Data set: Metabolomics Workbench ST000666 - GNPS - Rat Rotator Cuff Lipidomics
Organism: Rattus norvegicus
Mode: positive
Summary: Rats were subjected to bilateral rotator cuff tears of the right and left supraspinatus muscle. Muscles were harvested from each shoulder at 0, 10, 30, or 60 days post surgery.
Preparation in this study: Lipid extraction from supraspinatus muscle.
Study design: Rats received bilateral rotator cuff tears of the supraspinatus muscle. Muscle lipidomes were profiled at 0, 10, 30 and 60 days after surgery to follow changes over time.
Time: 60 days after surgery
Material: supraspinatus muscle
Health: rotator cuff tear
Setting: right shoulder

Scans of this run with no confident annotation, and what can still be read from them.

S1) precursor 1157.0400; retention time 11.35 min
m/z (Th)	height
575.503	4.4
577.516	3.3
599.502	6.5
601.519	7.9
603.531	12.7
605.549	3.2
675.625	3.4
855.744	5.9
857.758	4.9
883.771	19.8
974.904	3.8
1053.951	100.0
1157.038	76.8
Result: Likely formula C73H134O8 ([M+NH4]+, ion C73H138NO8+).

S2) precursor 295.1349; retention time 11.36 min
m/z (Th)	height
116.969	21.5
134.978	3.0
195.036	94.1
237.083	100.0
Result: Candidate ion formulas, none certain: C17H16FN4+, score 0.11.

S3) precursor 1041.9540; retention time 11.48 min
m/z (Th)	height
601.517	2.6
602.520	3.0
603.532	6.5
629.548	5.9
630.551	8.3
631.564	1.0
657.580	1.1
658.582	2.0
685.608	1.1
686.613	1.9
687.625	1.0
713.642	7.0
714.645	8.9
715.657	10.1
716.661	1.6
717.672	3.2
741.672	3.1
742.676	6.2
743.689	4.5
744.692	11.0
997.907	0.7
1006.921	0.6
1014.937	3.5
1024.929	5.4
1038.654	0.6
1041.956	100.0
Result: Tentative composition C66H125N2O6+. This ion alone may not settle the call. Confidence 0.82.
Peaks: 1041.956 C66H125N2O6+ (precursor); 1024.929 C66H122NO6+ (NH3 lost); 1014.937 C64H122N2O6+•; 1006.921 C66H120NO5+ (H2O + NH3 lost); 742.676 C48H88NO4+; 687.625 C40H83N2O6+; 686.613 C44H80NO4+; 685.608 C40H81N2O6+
